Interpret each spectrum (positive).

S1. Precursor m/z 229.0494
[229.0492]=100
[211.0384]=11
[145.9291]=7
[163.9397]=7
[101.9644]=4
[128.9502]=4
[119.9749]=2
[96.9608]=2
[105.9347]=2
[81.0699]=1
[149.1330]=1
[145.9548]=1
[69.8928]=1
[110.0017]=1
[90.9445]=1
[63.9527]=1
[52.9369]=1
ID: Tentative composition C13H9O4+. It comes off at 601 s.

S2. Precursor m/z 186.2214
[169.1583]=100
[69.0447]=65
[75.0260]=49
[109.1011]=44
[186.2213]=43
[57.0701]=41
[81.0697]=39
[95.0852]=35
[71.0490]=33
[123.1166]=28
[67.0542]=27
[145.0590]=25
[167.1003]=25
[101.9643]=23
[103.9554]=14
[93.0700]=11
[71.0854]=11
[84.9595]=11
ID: Tentative composition C12H28N+. Some main peaks are unassigned, so the spectrum may be mixed. It comes off at 606 s.

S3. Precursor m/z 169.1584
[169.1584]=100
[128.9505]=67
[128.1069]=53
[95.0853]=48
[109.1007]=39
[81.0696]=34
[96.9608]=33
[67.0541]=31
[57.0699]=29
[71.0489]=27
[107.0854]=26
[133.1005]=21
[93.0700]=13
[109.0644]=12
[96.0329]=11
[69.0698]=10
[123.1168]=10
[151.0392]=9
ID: Ion C11H21O+, likely [M+H]+ of C11H20O; structure open. Confidence 0.80. It comes off at 610 s.
Chance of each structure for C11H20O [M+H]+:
- 0.06 4,8-Dimethylnona-3,7-dien-2-ol, CC(C)=CCCC(C)=CC(C)O
- 0.04 2-Methylisoborneol, CC1(O)CC2CCC1(C)C2(C)C
- 0.90 not listed
Fragment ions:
- m/z 57.0699 C4H9+
- m/z 67.0541 C5H7+
- m/z 69.0698 C5H9+
- m/z 71.0489 C4H7O+ (C7H14 lost)
- m/z 81.0696 C6H9+ (C5H12O lost)
- m/z 95.0853 C7H11+ (C4H10O lost)
- m/z 107.0854 C8H11+ (C3H10O lost)
- m/z 109.1007 C8H13+ (C3H8O lost)
- m/z 123.1168 C9H15+ (C2H6O lost)
- m/z 169.1584 C11H21O+ (precursor)

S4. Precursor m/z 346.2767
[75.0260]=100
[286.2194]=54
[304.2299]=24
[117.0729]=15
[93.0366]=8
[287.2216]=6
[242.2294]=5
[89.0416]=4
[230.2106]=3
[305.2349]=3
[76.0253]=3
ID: Tentative composition C19H40NO2S+. Another ion of the same compound would help confirm this. Confidence 0.69. It comes off at 609 s.
Fragment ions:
- m/z 75.0260 C3H7S+
- m/z 89.0416 C4H9S+
- m/z 93.0366 C3H9OS+
- m/z 117.0729 C6H13S+
- m/z 286.2194 C16H32NOS+ (C3H8O lost)
- m/z 304.2299 C16H34NO2S+ (C3H6 lost)

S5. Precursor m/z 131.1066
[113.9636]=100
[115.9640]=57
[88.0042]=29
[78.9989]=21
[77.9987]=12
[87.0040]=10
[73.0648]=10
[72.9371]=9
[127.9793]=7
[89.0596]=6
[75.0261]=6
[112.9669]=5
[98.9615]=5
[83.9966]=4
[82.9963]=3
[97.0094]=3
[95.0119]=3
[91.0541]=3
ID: The ion is C7H15O2+. Another ion of the same compound would help confirm this. Some main peaks are unassigned, so the spectrum may be mixed. It comes off at 603 s.

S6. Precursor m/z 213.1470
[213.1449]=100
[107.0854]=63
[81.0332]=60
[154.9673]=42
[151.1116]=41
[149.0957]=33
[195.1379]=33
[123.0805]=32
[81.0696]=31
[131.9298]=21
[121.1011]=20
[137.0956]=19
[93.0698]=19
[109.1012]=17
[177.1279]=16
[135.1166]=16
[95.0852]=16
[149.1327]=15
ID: Fragments with one fitting formula: 151.1116 C10H15O+, 149.1327 C11H17+, 137.0956 C9H13O+, 135.1166 C10H15+, 123.0805 C8H11O+, 121.1011 C9H13+, 109.1012 C8H13+, 107.0854 C8H11+, 95.0852 C7H11+, 93.0698 C7H9+, 81.0696 C6H9+, 81.0332 C5H5O+. It comes off at 597 s.

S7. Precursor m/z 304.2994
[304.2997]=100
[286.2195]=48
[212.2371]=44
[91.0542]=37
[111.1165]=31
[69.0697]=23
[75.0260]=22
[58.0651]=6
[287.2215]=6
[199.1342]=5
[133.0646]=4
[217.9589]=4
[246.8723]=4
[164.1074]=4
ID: The ion is C21H38N+. Likely class: Benzene and substituted derivatives. Confidence 1.00. It comes off at 598 s.
Fragment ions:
- m/z 58.0651 C3H8N+
- m/z 69.0697 C5H9+
- m/z 91.0542 C7H7+
- m/z 111.1165 C8H15+
- m/z 212.2371 C14H30N+ (C7H8 lost)
- m/z 304.2997 C21H38N+ (precursor)

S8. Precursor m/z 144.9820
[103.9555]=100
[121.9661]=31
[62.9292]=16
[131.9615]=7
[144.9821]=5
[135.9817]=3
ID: Likely inorganic or metal-containing ion. Confidence 0.80. It comes off at 607 s.

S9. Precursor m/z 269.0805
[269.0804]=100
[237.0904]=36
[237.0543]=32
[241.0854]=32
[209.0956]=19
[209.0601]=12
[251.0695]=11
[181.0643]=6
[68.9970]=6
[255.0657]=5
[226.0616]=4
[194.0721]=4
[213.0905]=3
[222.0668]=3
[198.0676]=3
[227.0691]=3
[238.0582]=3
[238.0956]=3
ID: The ion is C16H13O4+. Confidence 1.00. It comes off at 605 s.
Fragment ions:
- m/z 68.9970 C3HO2+
- m/z 181.0643 C13H9O+ (C3H4O3 lost)
- m/z 194.0721 C14H10O+•
- m/z 209.0601 C14H9O2+ (C2H4O2 lost)
- m/z 213.0905 C14H13O2+ (C2O2 lost)
- m/z 226.0616 C14H10O3+•
- m/z 227.0691 C14H11O3+ (C2H2O lost)
- m/z 237.0543 C15H9O3+ (CH4O lost)
- m/z 241.0854 C15H13O3+ (CO lost)
- m/z 251.0695 C16H11O3+ (H2O lost)
- m/z 255.0657 C15H11O4+ (CH2 lost)
- m/z 269.0804 C16H13O4+ (precursor)

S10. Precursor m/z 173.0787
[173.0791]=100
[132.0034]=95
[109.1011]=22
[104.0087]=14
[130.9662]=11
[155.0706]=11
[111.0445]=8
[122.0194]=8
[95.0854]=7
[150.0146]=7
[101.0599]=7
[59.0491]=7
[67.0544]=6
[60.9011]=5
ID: Tentative composition C6H14NaO4+. The call may need more than this one scan. Some main peaks are unassigned, so the spectrum may be mixed. It comes off at 607 s.

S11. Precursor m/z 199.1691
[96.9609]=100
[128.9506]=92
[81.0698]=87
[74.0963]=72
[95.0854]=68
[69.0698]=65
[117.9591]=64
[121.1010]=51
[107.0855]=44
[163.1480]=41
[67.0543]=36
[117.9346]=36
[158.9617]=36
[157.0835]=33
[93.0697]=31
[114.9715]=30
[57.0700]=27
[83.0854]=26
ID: Ion C12H23O2+, likely [M+H]+ of C12H22O2; structure open. Confidence 0.80. It comes off at 605 s.
Fragment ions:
- m/z 57.0700 C4H9+
- m/z 67.0543 C5H7+
- m/z 69.0698 C5H9+
- m/z 81.0698 C6H9+
- m/z 83.0854 C6H11+
- m/z 93.0697 C7H9+
- m/z 95.0854 C7H11+
- m/z 107.0855 C8H11+ (C4H12O2 lost)
- m/z 121.1010 C9H13+ (C3H10O2 lost)
- m/z 163.1480 C12H19+ (2 H2O lost)

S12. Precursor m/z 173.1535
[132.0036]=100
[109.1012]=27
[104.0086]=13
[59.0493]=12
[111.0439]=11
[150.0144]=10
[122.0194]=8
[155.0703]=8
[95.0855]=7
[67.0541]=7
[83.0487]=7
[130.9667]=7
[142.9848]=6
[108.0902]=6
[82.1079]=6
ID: Ion C10H21O2+, likely [M+H]+ of C10H20O2; structure open. It comes off at 607 s.

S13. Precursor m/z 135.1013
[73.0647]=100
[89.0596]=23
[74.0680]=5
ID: [M+H]+ of C6H14O3, probably 2-(2-Ethoxyethoxy)ethanol, CCOCCOCCO. Likely class: Organooxygen compounds. Confidence 0.80. It comes off at 605 s.
Chance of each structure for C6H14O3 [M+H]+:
- 0.80 2-(2-Ethoxyethoxy)ethanol, CCOCCOCCO
- 0.20 not listed
Fragment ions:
- m/z 73.0647 C4H9O+ (C2H6O2 lost)
- m/z 89.0596 C4H9O2+ (C2H6O lost)

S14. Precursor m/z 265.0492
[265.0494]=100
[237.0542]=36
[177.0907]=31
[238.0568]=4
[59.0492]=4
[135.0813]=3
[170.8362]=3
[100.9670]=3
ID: Tentative composition C16H9O4+. Confidence 0.74. It comes off at 605 s.
Fragment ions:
- m/z 237.0542 C15H9O3+ (CO lost)
- m/z 265.0494 C16H9O4+ (precursor)

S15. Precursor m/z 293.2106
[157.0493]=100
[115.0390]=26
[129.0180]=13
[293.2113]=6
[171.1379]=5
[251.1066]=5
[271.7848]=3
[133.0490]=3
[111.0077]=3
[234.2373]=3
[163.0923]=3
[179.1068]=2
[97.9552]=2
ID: The ion is C18H29O3+. This scan alone may not settle the call. Some main peaks are unassigned, so the spectrum may be mixed. It comes off at 612 s.

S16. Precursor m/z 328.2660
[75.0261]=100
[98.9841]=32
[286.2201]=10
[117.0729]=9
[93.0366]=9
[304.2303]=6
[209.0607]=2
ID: Tentative composition C19H38NOS+. This scan alone may not settle the call. Confidence 0.78. It comes off at 608 s.
Fragment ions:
- m/z 75.0261 C3H7S+
- m/z 93.0366 C3H9OS+
- m/z 117.0729 C6H13S+
- m/z 286.2201 C16H32NOS+ (C3H6 lost)

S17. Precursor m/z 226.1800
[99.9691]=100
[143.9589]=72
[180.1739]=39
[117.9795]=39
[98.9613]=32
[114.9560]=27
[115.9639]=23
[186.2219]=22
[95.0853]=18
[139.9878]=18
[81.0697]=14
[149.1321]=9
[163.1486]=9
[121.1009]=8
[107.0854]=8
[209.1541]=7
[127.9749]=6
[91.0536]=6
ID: The ion is C13H24NO2+. Some main peaks are unassigned, so the spectrum may be mixed. It comes off at 603 s.

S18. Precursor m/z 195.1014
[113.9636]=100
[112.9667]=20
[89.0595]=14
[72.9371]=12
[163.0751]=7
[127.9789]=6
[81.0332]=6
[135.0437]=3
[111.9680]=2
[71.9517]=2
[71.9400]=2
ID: Ion C11H15O3+, likely [M+H]+ of C11H14O3; structure open. Some main peaks are unassigned, so the spectrum may be mixed. It comes off at 609 s.

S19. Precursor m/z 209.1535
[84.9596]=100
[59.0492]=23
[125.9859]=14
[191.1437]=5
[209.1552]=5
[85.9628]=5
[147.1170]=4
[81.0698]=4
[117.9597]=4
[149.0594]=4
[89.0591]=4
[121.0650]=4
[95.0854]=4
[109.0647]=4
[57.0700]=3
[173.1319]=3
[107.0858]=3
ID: The ion is C13H21O2+. This scan alone may not settle the call. Some main peaks are unassigned, so the spectrum may be mixed. It comes off at 602 s.

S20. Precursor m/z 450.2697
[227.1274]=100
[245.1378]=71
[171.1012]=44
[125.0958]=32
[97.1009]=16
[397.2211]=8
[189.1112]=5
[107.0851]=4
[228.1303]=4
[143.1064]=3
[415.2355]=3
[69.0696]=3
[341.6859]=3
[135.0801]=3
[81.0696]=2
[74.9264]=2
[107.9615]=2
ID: Tentative composition C21H40NO9+. It comes off at 608 s.
Fragment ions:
- m/z 97.1009 C7H13+
- m/z 107.0851 C8H11+
- m/z 125.0958 C8H13O+
- m/z 171.1012 C9H15O3+
- m/z 189.1112 C9H17O4+
- m/z 227.1274 C12H19O4+
- m/z 245.1378 C12H21O5+
- m/z 397.2211 C21H33O7+ (2 H2O + NH3 lost)

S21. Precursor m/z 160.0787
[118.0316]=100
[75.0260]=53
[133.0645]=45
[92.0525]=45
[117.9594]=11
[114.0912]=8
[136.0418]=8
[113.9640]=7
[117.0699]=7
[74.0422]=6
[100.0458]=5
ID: Tentative composition C7H14NOS+. Confidence 0.57. It comes off at 611 s.
Fragment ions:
- m/z 75.0260 C3H7S+ (C4H7NO lost)
- m/z 92.0525 C3H10NS+ (C4H4O lost)
- m/z 114.0912 C6H12NO+ (CH2S lost)
- m/z 118.0316 C4H8NOS+ (C3H6 lost)

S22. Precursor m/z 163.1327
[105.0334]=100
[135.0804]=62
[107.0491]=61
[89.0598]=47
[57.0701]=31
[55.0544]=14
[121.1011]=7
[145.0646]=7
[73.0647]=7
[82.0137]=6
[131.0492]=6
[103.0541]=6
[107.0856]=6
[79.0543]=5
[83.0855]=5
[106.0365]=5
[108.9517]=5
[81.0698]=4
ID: Ion C8H19O3+, likely [M+H]+ of C8H18O3; structure open. It comes off at 613 s.

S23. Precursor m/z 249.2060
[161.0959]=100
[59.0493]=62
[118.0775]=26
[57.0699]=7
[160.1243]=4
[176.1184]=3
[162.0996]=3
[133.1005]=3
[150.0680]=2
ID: Fragments with one fitting formula: 59.0493 C3H7O+, 57.0699 C4H9+. It comes off at 607 s.

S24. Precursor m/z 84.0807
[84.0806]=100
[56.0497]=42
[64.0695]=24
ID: The ion is C5H10N+. This scan alone may not settle the call. Confidence 0.98. It comes off at 602 s.
Chance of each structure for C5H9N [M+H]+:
- 0.14 Pentanenitrile, CCCCC#N
- 0.06 2-Methylbutyronitrile, CCC(C)C#N
- 0.80 not listed
Fragment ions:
- m/z 56.0497 C3H6N+ (C2H4 lost)
- m/z 84.0806 C5H10N+ (precursor)

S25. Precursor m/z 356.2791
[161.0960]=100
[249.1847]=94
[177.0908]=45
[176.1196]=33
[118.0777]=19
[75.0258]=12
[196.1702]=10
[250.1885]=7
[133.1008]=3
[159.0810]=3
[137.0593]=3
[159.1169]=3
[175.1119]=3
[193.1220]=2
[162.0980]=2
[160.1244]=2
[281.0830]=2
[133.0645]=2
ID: [M+NH4]+ of C20H34O4; best candidate, uncertain: 1,4-bis(2-tert-butylperoxypropan-2-yl)benzene, CC(C)(C)OOC(C)(C)c1ccc(C(C)(C)OOC(C)(C)C)cc1. Confidence 0.56. It comes off at 597 s.
Chance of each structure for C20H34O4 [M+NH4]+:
- 0.56 1,4-bis(2-tert-butylperoxypropan-2-yl)benzene, CC(C)(C)OOC(C)(C)c1ccc(C(C)(C)OOC(C)(C)C)cc1
- 0.44 not listed
Fragment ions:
- m/z 118.0777 C9H10+•
- m/z 161.0960 C11H13O+
- m/z 176.1196 C12H16O+•
- m/z 177.0908 C11H13O2+
- m/z 196.1702 C12H22NO+

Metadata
Listed for the study as a whole: Aspergillaceae sp., Meruliaceae sp.
Mass spectrometer: Q Exactive Plus
Preparation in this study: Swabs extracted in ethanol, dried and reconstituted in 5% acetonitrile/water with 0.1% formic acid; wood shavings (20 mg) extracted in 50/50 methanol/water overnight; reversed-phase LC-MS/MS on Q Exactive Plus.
Method: reverse phase LC-MS/MS, Q Exactive Plus
Material: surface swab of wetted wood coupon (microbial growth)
Extract: ethanol swab extract
Project: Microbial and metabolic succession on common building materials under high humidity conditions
